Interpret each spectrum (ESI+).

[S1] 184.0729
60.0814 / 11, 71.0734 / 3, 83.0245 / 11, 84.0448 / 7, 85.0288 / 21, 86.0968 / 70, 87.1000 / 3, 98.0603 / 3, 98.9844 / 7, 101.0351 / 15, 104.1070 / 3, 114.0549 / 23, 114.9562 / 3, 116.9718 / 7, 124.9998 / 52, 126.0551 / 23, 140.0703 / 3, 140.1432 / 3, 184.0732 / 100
Tentatively Phosphocholine, C[N+](C)(C)CCOP(=O)([O-])O (C5H15NO4P, [M]+). Estimated probability 0.66. Eluted at 3.9 min.
Ranked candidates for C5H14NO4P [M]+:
Phosphocholine, C[N+](C)(C)CCOP(=O)([O-])O 0.66
none of these 0.34
Assigned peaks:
184.0732: C5H15NO4P+ precursor
124.9998: C2H6O4P+ loss of C3H9N
104.1070: C5H14NO+ loss of HPO3
98.9844: H4O4P+ loss of C5H11N
98.0603: C5H8NO+ loss of H7O3P
86.0968: C5H12N+ loss of H3PO4
84.0448: C4H6NO+
60.0814: C3H10N+

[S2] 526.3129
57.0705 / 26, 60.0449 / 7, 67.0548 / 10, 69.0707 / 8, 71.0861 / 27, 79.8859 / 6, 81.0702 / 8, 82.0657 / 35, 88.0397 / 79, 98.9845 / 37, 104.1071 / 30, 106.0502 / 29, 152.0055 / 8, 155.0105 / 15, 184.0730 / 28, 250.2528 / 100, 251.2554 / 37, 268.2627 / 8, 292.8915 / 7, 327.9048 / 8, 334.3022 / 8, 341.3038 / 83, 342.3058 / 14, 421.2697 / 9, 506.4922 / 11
Tentatively the lipid LPS 18:0 (C24H48NO9P, [M+H]+). Estimated probability 0.83. Eluted at 4.1 min.
Assigned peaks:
421.2697: C21H42O6P+
341.3038: C21H41O3+
268.2627: C17H34NO+
250.2528: C17H32N+
184.0730: C5H15NO4P+
155.0105: C3H8O5P+
106.0502: C3H8NO3+
104.1071: C5H14NO+
98.9845: H4O4P+
88.0397: C3H6NO2+
82.0657: C5H8N+
81.0702: C6H9+
71.0861: C5H11+
69.0707: C5H9+
67.0548: C5H7+
60.0449: C2H6NO+
57.0705: C4H9+

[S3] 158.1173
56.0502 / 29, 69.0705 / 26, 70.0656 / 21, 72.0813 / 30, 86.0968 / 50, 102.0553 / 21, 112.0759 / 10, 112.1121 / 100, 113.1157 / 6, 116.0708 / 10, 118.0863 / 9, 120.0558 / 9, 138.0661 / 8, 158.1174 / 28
Ion C8H16NO2+, likely [M+H]+ of C8H15NO2; structure open. Estimated probability 0.85. Eluted at 4.0 min.
Ranked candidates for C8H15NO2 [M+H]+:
2-(ethenylamino)-4-methylpentanoic acid, C=CNC(CC(C)C)C(=O)O 0.13
2-methyl-4-(2-methylpropyl)-1,3-oxazolidin-5-one, CC(C)CC1NC(C)OC1=O 0.04
none of these 0.83
Assigned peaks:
158.1174: C8H16NO2+ precursor
118.0863: C5H12NO2+ loss of C3H4
116.0708: C5H10NO2+ loss of C3H6
112.1121: C7H14N+ loss of CH2O2
112.0759: C6H10NO+ loss of C2H6O
102.0553: C4H8NO2+ loss of C4H8
86.0968: C5H12N+ loss of C3H4O2
72.0813: C4H10N+ loss of C4H6O2
70.0656: C4H8N+ loss of C4H8O2
69.0705: C5H9+ loss of C3H7NO2
56.0502: C3H6N+

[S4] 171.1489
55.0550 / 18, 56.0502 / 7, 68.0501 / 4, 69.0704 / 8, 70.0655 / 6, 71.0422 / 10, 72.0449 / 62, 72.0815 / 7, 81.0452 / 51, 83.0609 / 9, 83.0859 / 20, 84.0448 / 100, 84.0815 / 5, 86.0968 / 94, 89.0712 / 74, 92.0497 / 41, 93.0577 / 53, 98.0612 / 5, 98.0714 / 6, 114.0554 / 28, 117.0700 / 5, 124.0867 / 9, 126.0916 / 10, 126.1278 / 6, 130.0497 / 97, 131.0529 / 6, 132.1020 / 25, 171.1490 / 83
Ion formula probably C9H19N2O+. Estimated probability 0.57. Eluted at 4.0 min.
Assigned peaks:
171.1490: C9H19N2O+ precursor
126.1278: C8H16N+ loss of CH3NO
126.0916: C7H12NO+ loss of C2H7N
98.0612: C5H8NO+ loss of C4H11N
93.0577: C6H7N+•
92.0497: C6H6N+ loss of C3H13NO
89.0712: C3H9N2O+ loss of C6H10
86.0968: C5H12N+ loss of C4H7NO
84.0815: C5H10N+ loss of C4H9NO
84.0448: C4H6NO+ loss of C5H13N
83.0859: C6H11+ loss of C3H8N2O
83.0609: C4H7N2+ loss of C5H12O
81.0452: C4H5N2+ loss of C5H14O
72.0815: C4H10N+ loss of C5H9NO
72.0449: C3H6NO+ loss of C6H13N
70.0655: C4H8N+
69.0704: C5H9+
68.0501: C4H6N+
56.0502: C3H6N+
55.0550: C4H7+

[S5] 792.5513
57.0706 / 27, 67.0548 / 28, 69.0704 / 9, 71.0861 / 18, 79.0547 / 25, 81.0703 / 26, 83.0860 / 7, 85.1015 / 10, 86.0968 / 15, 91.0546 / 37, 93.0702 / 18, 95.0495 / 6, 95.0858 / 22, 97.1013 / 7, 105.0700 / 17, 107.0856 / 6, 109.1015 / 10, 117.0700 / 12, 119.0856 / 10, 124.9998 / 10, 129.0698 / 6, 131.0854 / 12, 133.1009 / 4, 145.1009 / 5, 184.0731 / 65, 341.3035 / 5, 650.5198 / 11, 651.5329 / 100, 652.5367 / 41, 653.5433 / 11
The ion is C45H79NO8P+. Estimated probability 0.99. Eluted at 4.2 min.
Assigned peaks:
341.3035: C21H41O3+
184.0731: C5H15NO4P+
145.1009: C11H13+
133.1009: C10H13+
131.0854: C10H11+
129.0698: C10H9+
124.9998: C2H6O4P+
119.0856: C9H11+
117.0700: C9H9+
109.1015: C8H13+
107.0856: C8H11+
105.0700: C8H9+
97.1013: C7H13+
95.0858: C7H11+
95.0495: C6H7O+
93.0702: C7H9+
91.0546: C7H7+
86.0968: C5H12N+
85.1015: C6H13+
83.0860: C6H11+
81.0703: C6H9+
79.0547: C6H7+
71.0861: C5H11+
69.0704: C5H9+
67.0548: C5H7+
57.0706: C4H9+

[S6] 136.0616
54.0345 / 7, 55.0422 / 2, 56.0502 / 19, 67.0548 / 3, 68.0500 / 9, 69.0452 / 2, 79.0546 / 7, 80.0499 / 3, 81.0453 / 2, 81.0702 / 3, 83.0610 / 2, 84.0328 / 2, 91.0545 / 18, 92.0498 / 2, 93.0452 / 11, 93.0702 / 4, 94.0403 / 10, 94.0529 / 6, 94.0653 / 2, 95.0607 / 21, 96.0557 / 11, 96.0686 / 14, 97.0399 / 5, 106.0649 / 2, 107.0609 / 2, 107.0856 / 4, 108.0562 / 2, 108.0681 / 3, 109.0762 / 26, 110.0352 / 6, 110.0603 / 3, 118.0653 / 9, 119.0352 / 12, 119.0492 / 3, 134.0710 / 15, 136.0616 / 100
The ion is C5H6N5+. Eluted at 4.0 min.

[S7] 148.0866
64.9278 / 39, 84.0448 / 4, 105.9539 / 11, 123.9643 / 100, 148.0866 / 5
Ion formula probably C8H10N3+. Much of the strong signal is not assigned to this ion. Eluted at 4.0 min.

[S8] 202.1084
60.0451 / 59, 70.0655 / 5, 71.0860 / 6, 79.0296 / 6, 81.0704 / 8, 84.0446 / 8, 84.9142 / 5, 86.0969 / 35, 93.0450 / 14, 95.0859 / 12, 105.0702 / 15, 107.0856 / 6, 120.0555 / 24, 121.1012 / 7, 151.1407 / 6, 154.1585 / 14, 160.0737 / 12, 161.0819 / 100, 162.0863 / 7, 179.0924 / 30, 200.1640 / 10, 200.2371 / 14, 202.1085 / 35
The ion is C10H12N5+. A better scan would help confirm this. Eluted at 4.0 min.

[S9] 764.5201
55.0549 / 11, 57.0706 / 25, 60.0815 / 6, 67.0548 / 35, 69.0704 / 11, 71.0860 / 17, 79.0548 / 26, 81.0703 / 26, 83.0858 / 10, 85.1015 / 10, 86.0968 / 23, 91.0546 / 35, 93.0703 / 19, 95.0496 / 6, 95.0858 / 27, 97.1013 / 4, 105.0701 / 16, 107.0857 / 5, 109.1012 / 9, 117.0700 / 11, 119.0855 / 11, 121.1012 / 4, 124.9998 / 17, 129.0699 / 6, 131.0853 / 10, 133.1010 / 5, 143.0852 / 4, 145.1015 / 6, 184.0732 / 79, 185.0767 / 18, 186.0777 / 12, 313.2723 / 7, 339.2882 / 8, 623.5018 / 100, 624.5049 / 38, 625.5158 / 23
The ion is C43H75NO8P+. Estimated probability 0.99. Eluted at 4.2 min.
Assigned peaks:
339.2882: C21H39O3+
313.2723: C19H37O3+
184.0732: C5H15NO4P+
145.1015: C11H13+
143.0852: C11H11+
133.1010: C10H13+
131.0853: C10H11+
129.0699: C10H9+
124.9998: C2H6O4P+
121.1012: C9H13+
119.0855: C9H11+
117.0700: C9H9+
109.1012: C8H13+
107.0857: C8H11+
105.0701: C8H9+
97.1013: C7H13+
95.0858: C7H11+
95.0496: C6H7O+
93.0703: C7H9+
91.0546: C7H7+
86.0968: C5H12N+
85.1015: C6H13+
83.0858: C6H11+
81.0703: C6H9+
79.0548: C6H7+
71.0860: C5H11+
69.0704: C5H9+
67.0548: C5H7+
60.0815: C3H10N+
57.0706: C4H9+
55.0549: C4H7+

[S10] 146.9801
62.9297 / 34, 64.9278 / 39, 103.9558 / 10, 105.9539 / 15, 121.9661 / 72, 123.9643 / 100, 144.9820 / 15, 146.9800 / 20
Likely inorganic or metal-containing ion. Estimated probability 0.80. Eluted at 4.1 min.

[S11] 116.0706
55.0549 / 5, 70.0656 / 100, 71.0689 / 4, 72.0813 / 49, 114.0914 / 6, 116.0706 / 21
Tentatively Proline, O=C(O)C1CCCN1 (C5H9NO2, [M+H]+). Estimated probability 0.68. Eluted at 4.0 min.
Ranked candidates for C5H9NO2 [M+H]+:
Proline, O=C(O)C1CCCN1 0.68
2-imino-3-methylbutanoic acid, CC(C)C(=N)C(=O)O 0.04
2-(prop-1-enylamino)acetic acid, CC=CNCC(=O)O 0.03
none of these 0.25
Assigned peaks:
116.0706: C5H10NO2+ precursor
72.0813: C4H10N+ loss of CO2
70.0656: C4H8N+ loss of CH2O2
55.0549: C4H7+ loss of CH3NO2

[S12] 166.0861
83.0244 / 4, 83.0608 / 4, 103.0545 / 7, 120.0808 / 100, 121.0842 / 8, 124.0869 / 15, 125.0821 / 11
Likely Phenylalanine, NC(Cc1ccccc1)C(=O)O (C9H11NO2, [M+H]+). Estimated probability 0.89. Eluted at 4.2 min.
Ranked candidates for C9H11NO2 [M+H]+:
Phenylalanine, NC(Cc1ccccc1)C(=O)O 0.89
none of these 0.11
Assigned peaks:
120.0808: C8H10N+ phenylalanine immonium
103.0545: C8H7+ loss of CH5NO2

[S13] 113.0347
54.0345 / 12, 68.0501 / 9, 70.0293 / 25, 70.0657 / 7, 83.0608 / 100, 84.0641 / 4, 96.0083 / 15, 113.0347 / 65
The ion is C4H5N2O2+. Eluted at 3.9 min.

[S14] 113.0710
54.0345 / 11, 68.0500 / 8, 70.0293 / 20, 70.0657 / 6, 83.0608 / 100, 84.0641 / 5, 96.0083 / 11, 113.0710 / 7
Ion C5H9N2O+, likely [M+H]+ of C5H8N2O; structure open. Estimated probability 0.88. Eluted at 4.0 min.
Assigned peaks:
113.0710: C5H9N2O+ precursor
83.0608: C4H7N2+ loss of CH2O
70.0657: C4H8N+ loss of HNCO
70.0293: C3H4NO+ loss of C2H5N
68.0500: C4H6N+ loss of CH3NO
54.0345: C3H4N+ loss of C2H5NO

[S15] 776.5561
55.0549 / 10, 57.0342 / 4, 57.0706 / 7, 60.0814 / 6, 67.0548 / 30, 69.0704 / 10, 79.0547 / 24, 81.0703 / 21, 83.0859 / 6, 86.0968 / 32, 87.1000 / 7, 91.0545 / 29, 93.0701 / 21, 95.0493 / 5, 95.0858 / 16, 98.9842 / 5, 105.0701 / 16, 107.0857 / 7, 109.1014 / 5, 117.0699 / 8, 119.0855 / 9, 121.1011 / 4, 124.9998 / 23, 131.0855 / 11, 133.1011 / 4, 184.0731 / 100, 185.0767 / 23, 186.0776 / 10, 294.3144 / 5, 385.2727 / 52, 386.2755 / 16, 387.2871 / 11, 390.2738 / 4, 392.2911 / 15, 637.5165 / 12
Ion formula probably C45H79NO7P+. Likely class: Glycerophospholipids. Estimated probability 0.85. Eluted at 4.1 min.
Assigned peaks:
392.2911: C20H43NO4P+
294.3144: C20H40N+
184.0731: C5H15NO4P+
133.1011: C10H13+
131.0855: C10H11+
124.9998: C2H6O4P+
121.1011: C9H13+
119.0855: C9H11+
117.0699: C9H9+
109.1014: C8H13+
107.0857: C8H11+
105.0701: C8H9+
98.9842: H4O4P+
95.0858: C7H11+
95.0493: C6H7O+
93.0701: C7H9+
91.0545: C7H7+
86.0968: C5H12N+
83.0859: C6H11+
81.0703: C6H9+
79.0547: C6H7+
69.0704: C5H9+
67.0548: C5H7+
60.0814: C3H10N+
57.0706: C4H9+
57.0342: C3H5O+
55.0549: C4H7+

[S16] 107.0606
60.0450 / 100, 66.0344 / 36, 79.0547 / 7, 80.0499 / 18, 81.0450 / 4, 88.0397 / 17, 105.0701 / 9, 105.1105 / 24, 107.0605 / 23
Ion formula probably C6H7N2+. May be an in-source fragment. Much of the strong signal is not assigned to this ion. Eluted at 4.1 min.

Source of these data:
Organism: Mus musculus
Instrument: Q Exactive Plus
This injection: treatment: infected, vehicle (water); strain: C3H/HeJ; time: 17 days after infection; material: liver; method: C8 column, positive mode, Q Exactive Plus; health: acute Chagas disease
Title: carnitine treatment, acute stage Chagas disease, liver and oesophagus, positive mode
